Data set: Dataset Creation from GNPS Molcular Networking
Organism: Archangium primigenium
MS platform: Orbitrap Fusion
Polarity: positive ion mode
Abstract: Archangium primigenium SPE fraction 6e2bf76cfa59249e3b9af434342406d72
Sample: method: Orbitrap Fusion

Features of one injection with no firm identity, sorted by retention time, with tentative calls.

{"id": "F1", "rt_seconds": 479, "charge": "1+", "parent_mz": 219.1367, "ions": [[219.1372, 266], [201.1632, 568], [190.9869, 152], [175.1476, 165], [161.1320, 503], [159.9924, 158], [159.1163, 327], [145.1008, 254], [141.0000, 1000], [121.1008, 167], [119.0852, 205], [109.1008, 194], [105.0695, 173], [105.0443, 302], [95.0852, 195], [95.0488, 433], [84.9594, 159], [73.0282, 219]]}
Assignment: Likely formula C14H18O2 ([M+H]+, ion C14H19O2+). (p = 0.77).
Peaks:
- 219.1372: C14H19O2+ (precursor)
- 175.1476: C13H19+
- 161.1320: C12H17+
- 159.1163: C12H15+
- 145.1008: C11H13+
- 121.1008: C9H13+
- 119.0852: C9H11+
- 109.1008: C8H13+
- 105.0695: C8H9+
- 95.0852: C7H11+
- 95.0488: C6H7O+
- 73.0282: C3H5O2+

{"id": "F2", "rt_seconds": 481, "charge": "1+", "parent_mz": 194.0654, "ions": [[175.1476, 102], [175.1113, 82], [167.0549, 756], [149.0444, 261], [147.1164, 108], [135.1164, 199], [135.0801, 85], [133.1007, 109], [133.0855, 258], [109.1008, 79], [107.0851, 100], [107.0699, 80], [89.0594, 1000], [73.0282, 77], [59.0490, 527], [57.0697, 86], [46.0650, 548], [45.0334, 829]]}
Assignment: Probably not a sample metabolite as such: magnesium adduct ion, MgC8H12NO3+. (p = 0.85)

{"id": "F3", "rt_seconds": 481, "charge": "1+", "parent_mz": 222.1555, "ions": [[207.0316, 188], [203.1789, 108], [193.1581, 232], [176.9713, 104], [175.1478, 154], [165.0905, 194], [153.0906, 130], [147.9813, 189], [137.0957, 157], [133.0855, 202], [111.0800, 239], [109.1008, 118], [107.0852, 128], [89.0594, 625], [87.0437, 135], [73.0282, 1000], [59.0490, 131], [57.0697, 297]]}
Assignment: Low-mass fragments fit 111.0800 C7H11O+, 109.1008 C8H13+, 59.0490 C3H7O+, 57.0697 C4H9+.

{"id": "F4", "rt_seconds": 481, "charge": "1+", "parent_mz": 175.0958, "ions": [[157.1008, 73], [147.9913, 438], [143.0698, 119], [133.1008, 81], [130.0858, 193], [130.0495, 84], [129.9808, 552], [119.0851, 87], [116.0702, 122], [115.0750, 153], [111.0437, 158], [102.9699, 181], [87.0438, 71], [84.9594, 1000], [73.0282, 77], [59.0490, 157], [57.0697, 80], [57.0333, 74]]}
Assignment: Best ion formula, uncertain: C8H15O4+. Much of the strong signal is not assigned to this ion.

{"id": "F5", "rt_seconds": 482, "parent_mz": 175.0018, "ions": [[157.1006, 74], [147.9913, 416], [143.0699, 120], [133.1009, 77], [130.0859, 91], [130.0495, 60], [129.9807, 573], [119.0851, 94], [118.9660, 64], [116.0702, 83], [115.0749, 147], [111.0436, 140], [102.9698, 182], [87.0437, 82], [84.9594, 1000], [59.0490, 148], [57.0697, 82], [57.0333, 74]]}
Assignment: Probably not a sample metabolite as such: calcium adduct ion, CaC3H7N2O4+. (p = 0.57)

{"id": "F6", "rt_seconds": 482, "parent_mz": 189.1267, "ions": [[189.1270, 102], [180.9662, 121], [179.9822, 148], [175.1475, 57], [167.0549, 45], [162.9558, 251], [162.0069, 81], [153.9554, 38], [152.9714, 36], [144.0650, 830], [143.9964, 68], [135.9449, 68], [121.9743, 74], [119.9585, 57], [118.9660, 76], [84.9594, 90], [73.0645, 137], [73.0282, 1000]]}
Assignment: Best ion formula, uncertain: C13H17O+. This ion alone may not settle the call. Much of the strong signal is not assigned to this ion.

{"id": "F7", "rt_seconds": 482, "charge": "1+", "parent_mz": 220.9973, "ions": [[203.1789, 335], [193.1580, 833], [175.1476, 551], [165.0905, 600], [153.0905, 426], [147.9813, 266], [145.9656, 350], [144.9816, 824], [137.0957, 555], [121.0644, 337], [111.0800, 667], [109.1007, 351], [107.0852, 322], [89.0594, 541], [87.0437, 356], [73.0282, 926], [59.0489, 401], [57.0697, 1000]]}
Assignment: Precursor loses C2H5NO2 to 145.9656. Low-mass fragments fit 73.0282 C3H5O2+.

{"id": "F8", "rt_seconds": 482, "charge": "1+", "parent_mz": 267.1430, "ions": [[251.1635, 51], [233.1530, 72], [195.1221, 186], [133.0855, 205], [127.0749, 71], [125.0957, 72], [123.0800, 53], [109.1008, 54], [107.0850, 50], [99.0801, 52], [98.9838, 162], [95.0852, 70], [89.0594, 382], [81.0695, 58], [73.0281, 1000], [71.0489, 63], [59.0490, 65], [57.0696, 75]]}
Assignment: Likely formula C11H22O7 ([M+H]+, ion C11H23O7+). (p = 0.81).
Peaks:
- 195.1221: C8H19O5+
- 133.0855: C6H13O3+
- 127.0749: C7H11O2+
- 125.0957: C8H13O+
- 123.0800: C8H11O+
- 109.1008: C8H13+
- 107.0850: C8H11+
- 99.0801: C6H11O+
- 95.0852: C7H11+
- 89.0594: C4H9O2+
- 81.0695: C6H9+
- 73.0281: C3H5O2+
- 71.0489: C4H7O+
- 59.0490: C3H7O+
- 57.0696: C4H9+

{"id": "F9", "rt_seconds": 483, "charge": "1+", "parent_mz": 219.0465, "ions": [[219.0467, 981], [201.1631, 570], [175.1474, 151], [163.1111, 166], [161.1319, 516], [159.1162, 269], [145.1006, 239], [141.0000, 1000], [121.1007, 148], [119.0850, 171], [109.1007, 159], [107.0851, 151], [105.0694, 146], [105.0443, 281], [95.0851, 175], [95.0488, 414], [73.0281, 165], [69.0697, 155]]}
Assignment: Diphenylsulfone, O=S(=O)(c1ccccc1)c1ccccc1; C12H10O2S, [M+H]+. No standard was run.

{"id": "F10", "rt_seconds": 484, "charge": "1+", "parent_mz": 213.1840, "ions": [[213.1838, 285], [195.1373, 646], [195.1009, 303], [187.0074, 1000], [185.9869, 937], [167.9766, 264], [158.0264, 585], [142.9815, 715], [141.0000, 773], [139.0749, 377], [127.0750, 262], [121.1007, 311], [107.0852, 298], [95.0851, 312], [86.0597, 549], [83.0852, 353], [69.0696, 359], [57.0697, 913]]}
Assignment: Likely formula C13H24O2 ([M+H]+, ion C13H25O2+). Much of the strong signal is not assigned to this ion.

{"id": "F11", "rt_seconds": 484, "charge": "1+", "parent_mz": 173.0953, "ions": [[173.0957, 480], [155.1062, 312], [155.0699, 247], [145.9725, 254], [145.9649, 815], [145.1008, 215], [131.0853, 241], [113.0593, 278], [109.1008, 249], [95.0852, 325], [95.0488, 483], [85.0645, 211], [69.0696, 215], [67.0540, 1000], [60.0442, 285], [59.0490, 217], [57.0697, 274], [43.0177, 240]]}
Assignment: Best ion formula, uncertain: C12H13O+.

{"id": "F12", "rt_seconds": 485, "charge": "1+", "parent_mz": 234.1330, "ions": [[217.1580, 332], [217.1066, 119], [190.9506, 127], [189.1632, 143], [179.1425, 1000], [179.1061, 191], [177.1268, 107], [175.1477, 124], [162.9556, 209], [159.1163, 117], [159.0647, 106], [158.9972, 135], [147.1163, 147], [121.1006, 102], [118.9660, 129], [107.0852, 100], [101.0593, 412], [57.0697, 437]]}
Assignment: Likely formula C10H16O5 ([M+NH4]+, ion C10H20NO5+). Much of the strong signal is not assigned to this ion.

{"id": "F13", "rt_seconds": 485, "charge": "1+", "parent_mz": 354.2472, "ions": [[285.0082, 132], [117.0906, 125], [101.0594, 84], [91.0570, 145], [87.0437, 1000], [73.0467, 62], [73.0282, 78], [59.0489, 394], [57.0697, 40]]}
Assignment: Best ion formula, uncertain: C16H36NO7+. (p = 0.83).
Peaks:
- 117.0906: C6H13O2+
- 101.0594: C5H9O2+
- 87.0437: C4H7O2+
- 73.0282: C3H5O2+
- 59.0489: C3H7O+

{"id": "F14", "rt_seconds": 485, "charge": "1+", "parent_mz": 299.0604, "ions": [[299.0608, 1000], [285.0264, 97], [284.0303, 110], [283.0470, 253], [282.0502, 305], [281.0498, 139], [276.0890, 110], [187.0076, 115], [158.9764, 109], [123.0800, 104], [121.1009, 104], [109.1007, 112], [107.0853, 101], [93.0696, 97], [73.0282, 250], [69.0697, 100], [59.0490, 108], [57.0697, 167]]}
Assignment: Precursor loses H2O to 281.0498. Low-mass fragments fit 93.0696 C7H9+, 73.0282 C3H5O2+, 69.0697 C5H9+, 59.0490 C3H7O+, 57.0697 C4H9+.

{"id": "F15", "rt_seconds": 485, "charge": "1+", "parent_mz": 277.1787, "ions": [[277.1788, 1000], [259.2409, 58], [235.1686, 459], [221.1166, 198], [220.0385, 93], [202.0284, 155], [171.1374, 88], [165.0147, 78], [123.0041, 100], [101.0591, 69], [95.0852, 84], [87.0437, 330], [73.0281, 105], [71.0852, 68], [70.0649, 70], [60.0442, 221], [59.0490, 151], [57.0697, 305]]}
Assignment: Precursor loses C2H2O to 235.1686, C4H8 to 221.1166. Low-mass fragments fit 171.1374 C10H19O2+, 101.0591 C5H9O2+, 95.0852 C7H11+, 87.0437 C4H7O2+, 73.0281 C3H5O2+, 71.0852 C5H11+, 70.0649 C4H8N+, 60.0442 C2H6NO+, 59.0490 C3H7O+, 57.0697 C4H9+. Commonly read as 70.0649 (proline immonium), though other structures fit.
